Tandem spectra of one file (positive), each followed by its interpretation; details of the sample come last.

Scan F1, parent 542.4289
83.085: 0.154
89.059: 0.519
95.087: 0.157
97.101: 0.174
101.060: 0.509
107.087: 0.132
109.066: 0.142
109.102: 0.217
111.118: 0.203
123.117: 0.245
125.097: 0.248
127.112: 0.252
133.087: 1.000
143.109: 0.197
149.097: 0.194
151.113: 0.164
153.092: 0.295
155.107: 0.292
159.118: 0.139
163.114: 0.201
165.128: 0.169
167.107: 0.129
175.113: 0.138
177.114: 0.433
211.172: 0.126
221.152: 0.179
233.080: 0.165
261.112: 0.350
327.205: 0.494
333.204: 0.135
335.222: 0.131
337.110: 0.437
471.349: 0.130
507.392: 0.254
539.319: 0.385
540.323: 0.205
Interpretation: Precursor loses H2O + NH3 to 507.392. Low-mass fragments fit 151.113 C10H15O+, 123.117 C9H15+, 111.118 C8H15+, 109.102 C8H13+, 109.066 C7H9O+, 107.087 C8H11+, 97.101 C7H13+, 95.087 C7H11+, 89.059 C4H9O2+, 83.085 C6H11+. RT 343 s.

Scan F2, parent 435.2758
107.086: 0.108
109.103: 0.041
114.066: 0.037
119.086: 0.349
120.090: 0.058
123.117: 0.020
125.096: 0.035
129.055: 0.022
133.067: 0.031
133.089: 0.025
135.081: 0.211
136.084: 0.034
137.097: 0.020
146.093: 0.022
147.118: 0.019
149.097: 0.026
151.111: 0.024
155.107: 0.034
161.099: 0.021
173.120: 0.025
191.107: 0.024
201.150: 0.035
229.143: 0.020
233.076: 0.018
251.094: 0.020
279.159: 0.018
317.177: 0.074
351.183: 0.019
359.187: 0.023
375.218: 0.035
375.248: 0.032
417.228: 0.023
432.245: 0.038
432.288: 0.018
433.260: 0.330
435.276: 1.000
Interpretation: Low-mass fragments fit 137.097 C9H13O+, 123.117 C9H15+, 109.103 C8H13+, 107.086 C8H11+. RT 343 s.

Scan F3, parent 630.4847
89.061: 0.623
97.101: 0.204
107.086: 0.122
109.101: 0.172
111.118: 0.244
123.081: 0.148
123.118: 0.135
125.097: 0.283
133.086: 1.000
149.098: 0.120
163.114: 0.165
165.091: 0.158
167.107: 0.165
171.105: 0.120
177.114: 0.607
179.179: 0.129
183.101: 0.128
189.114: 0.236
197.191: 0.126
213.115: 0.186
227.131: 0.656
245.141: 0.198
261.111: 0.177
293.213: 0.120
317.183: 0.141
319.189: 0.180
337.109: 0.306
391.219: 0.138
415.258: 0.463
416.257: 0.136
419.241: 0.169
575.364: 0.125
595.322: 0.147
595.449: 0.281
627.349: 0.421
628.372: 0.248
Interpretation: Precursor loses H2O + NH3 to 595.449. Low-mass fragments fit 111.118 C8H15+, 107.086 C8H11+, 97.101 C7H13+, 89.061 C4H9O2+. RT 343 s.

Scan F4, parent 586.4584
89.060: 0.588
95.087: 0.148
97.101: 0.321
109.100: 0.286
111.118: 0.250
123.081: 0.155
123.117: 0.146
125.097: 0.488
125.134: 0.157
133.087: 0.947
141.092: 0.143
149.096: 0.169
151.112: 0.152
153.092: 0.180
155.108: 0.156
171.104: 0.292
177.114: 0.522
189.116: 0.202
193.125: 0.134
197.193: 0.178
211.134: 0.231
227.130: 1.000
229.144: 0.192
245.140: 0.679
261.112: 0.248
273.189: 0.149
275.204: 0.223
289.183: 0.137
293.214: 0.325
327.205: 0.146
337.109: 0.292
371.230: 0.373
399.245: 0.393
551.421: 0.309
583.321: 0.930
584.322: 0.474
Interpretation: Precursor loses H2O + NH3 to 551.421. Low-mass fragments fit 125.134 C9H17+, 123.117 C9H15+, 111.118 C8H15+, 97.101 C7H13+, 95.087 C7H11+, 89.060 C4H9O2+. RT 344 s.

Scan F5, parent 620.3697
97.101: 0.062 C7H13+
125.096: 0.243 C8H13O+
153.092: 0.090 C9H13O2+
171.103: 0.229 C9H15O3+
189.113: 0.364 C9H17O4+
190.117: 0.042
227.129: 1.000
228.133: 0.135
245.140: 0.096
379.215: 0.081
397.226: 0.677
398.229: 0.167
415.236: 0.752 C21H35O8+
416.240: 0.181
437.218: 0.049
540.010: 0.038
549.310: 0.072 C30H45O9+ (H9NO3 lost)
567.322: 0.157
568.326: 0.058
585.332: 0.221 C30H49O11+ (H2O + NH3 lost)
586.337: 0.080
Interpretation: Best ion formula, uncertain: C30H54NO12+. A better scan would help confirm this. RT 347 s.

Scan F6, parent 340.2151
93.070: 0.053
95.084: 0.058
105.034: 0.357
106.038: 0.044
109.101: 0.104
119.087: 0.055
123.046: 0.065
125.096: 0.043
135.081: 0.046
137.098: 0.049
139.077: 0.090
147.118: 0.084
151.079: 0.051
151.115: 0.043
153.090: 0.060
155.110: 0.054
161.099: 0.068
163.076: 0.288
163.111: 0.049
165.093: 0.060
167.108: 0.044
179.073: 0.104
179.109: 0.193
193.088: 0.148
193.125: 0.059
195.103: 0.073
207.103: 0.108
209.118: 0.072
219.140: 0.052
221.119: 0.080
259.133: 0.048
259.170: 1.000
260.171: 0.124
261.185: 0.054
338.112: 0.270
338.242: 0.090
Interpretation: Low-mass fragments fit 109.101 C8H13+, 93.070 C7H9+. RT 348 s.

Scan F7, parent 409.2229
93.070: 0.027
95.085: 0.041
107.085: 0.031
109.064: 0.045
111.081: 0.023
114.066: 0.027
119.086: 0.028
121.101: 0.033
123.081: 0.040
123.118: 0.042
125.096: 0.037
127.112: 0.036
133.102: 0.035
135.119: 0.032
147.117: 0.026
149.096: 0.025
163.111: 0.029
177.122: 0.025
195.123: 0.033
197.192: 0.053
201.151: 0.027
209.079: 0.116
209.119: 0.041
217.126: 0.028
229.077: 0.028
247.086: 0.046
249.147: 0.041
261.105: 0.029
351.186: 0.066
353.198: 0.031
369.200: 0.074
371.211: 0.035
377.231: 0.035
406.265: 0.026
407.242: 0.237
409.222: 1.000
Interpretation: Low-mass fragments fit 123.118 C9H15+. RT 351 s.

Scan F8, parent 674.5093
89.060: 0.282 C4H9O2+
97.102: 0.142 C7H13+
109.100: 0.125 C8H13+
117.091: 1.000 C6H13O2+
133.087: 0.625 C6H13O3+
151.112: 0.138 C10H15O+
163.077: 0.131 C10H11O2+
171.103: 0.117 C9H15O3+
175.134: 0.714 C9H19O3+
177.114: 0.405
179.180: 0.136 C13H23+
189.113: 0.235 C9H17O4+
197.190: 0.337 C13H25O+
227.129: 0.674 C12H19O4+
233.175: 0.276 C12H25O4+
245.139: 0.159 C12H21O5+
249.147: 0.116 C15H21O3+
291.216: 0.123 C15H31O5+
333.209: 0.116
335.222: 0.147 C20H31O4+
337.107: 0.469
361.200: 0.159 C21H29O5+
363.122: 0.122
363.215: 0.115 C21H31O5+
365.138: 0.777
365.231: 0.272 C21H33O5+
369.198: 0.155
397.225: 0.244
415.236: 0.157
459.281: 0.407 C20H43O11+
460.285: 0.110
639.471: 0.109 C33H67O11+ (H2O + NH3 lost)
657.487: 0.107
671.386: 0.194
672.412: 0.133
674.512: 0.221
Interpretation: Best ion formula, uncertain: C33H72NO12+. The call may need more than this one scan. RT 353 s.

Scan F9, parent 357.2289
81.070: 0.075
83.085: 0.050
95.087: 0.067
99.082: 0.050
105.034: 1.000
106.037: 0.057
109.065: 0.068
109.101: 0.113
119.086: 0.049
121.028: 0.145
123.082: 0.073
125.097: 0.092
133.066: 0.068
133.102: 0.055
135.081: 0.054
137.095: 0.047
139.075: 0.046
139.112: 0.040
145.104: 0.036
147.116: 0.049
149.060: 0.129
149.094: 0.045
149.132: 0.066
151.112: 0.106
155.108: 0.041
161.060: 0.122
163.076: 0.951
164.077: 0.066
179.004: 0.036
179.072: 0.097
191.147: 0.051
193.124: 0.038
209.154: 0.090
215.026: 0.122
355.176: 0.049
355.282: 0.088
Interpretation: Low-mass fragments fit 123.082 C8H11O+, 109.101 C8H13+. Candidate ion formulas, none certain: C19H33O6+ (81% of fragment height). RT 355 s.

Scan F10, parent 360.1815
81.071: 0.047 C6H9+
99.044: 0.035
105.033: 0.707 C7H5O+
106.036: 0.053
109.100: 0.055 C8H13+
123.082: 0.064 C8H11O+
125.096: 0.033
133.102: 0.085 C10H13+
149.061: 1.000 C9H9O2+
150.064: 0.089
151.075: 0.090 C9H11O2+
151.111: 0.046 C10H15O+
153.128: 0.036
155.109: 0.069
157.086: 0.037
163.076: 0.521 C10H11O2+
164.080: 0.045
175.097: 0.035
201.150: 0.058
215.023: 0.039
Interpretation: Tentatively Di(propylene glycol) dibenzoate, CC(COCC(C)OC(=O)c1ccccc1)OC(=O)c1ccccc1 or a related isomer (C20H22O5, [M+NH4]+). RT 361 s.
Ranked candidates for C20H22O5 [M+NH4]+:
Di(propylene glycol) dibenzoate, CC(COCC(C)OC(=O)c1ccccc1)OC(=O)c1ccccc1 (43%)
2-(2-benzoyloxypropoxy)propyl benzoate, CC(COC(=O)c1ccccc1)OCC(C)OC(=O)c1ccccc1 (16%)
2-(1-benzoyloxypropan-2-yloxy)propyl benzoate, CC(COC(=O)c1ccccc1)OC(C)COC(=O)c1ccccc1 (10%)
3-(3-benzoyloxypropoxy)propyl benzoate, O=C(OCCCOCCCOC(=O)c1ccccc1)c1ccccc1 (8%)
none of these (23%)

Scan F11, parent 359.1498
105.034: 0.835 C7H5O+ benzoyl
106.037: 0.068
149.060: 1.000 C9H9O2+ (piece *CCOC(=O)c1ccccc1)
150.063: 0.084
163.076: 0.521 C10H11O2+
164.079: 0.063
Interpretation: [M+H]+ of C20H22O6, probably Triethylene glycol dibenzoate, O=C(OCCOCCOCCOC(=O)c1ccccc1)c1ccccc1. RT 364 s.
Ranked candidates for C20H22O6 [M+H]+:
Triethylene glycol dibenzoate, O=C(OCCOCCOCCOC(=O)c1ccccc1)c1ccccc1 (85%)
none of these (15%)

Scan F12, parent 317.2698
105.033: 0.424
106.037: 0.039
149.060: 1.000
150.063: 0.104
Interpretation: Likely formula C18H36O4 ([M+H]+, ion C18H37O4+). RT 366 s.

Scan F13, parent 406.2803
83.087: 0.074 C6H11+
97.101: 0.260 C7H13+
107.085: 0.138 C8H11+
109.101: 0.077 C8H13+
125.096: 0.630 C8H13O+
126.100: 0.063
127.112: 0.247 C8H15O+
128.113: 0.038
135.081: 0.058 C9H11O+
143.106: 0.056 C8H15O2+
145.121: 0.050 C8H17O2+
153.090: 0.072 C9H13O2+
163.075: 0.037
171.102: 0.317 C9H15O3+
172.104: 0.038
189.112: 0.485 C9H17O4+
190.115: 0.036
201.148: 0.731 C11H21O3+
202.151: 0.087
227.128: 1.000
228.130: 0.126
245.138: 0.527 C12H21O5+
246.143: 0.070
249.146: 0.094
361.233: 0.053
371.243: 0.540 C20H35O6+ (H2O + NH3 lost)
372.246: 0.123
373.244: 0.035
403.249: 0.046
404.249: 0.033
Interpretation: The ion is C20H40NO7+. RT 369 s.

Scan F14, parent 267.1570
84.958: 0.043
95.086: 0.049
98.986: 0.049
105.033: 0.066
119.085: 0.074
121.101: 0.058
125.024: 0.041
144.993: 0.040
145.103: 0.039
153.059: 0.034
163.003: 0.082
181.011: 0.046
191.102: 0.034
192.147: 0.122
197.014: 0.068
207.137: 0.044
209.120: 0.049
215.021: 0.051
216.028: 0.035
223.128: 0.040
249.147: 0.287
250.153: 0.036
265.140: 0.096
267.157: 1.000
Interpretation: Best ion formula, uncertain: C15H23O4+. A better scan would help confirm this. RT 371 s.

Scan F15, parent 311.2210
81.070: 0.050 C6H9+
83.084: 0.042 C6H11+
93.070: 0.050 C7H9+
95.048: 0.057 C6H7O+
95.087: 0.069
105.034: 0.400 C7H5O+
105.072: 0.067
107.085: 0.086 C8H11+
109.064: 0.033
109.101: 0.149 C8H13+
119.085: 0.078 C9H11+
122.983: 0.353
125.094: 0.100
127.112: 0.037
133.101: 0.038
135.081: 0.054 C9H11O+
135.118: 0.036
140.994: 0.519
147.116: 0.060 C11H15+
149.059: 1.000 C9H9O2+
149.095: 0.035
149.128: 0.035
151.112: 0.053 C10H15O+
155.104: 0.042
159.116: 0.034
163.071: 0.065
167.105: 0.061 C10H15O2+
181.124: 0.031
197.055: 0.044
215.023: 0.036
247.207: 0.067 C17H27O+ (CH2O2 + H2O lost)
291.195: 0.069
293.179: 0.039
293.211: 0.210 C18H29O3+ (H2O lost)
294.217: 0.034
309.207: 0.061
Interpretation: Best ion formula, uncertain: C18H31O4+. RT 371 s.

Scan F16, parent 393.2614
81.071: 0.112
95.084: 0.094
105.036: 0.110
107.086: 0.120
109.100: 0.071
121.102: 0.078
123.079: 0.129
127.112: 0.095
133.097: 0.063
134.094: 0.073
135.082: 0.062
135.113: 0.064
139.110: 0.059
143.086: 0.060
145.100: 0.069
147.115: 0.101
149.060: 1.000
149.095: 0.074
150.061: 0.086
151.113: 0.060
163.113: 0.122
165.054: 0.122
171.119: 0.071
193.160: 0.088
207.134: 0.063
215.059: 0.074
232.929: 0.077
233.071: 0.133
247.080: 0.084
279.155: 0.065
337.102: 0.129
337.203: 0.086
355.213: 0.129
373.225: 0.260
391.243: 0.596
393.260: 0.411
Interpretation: Low-mass fragments fit 143.086 C11H11+, 121.102 C9H13+, 107.086 C8H11+, 81.071 C6H9+. Candidate ion formulas, none certain: C23H37O5+ (68% of fragment height). RT 373 s.

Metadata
Species: Homo sapiens
MS platform: impact
Sample metadata: clinical group: type 1 diabetes; extract: methanol-water (1:1); material: feces; method: C18 reverse phase, positive ESI, Bruker Maxis Impact
Data set: SEED Grants - - Fecal
MassIVE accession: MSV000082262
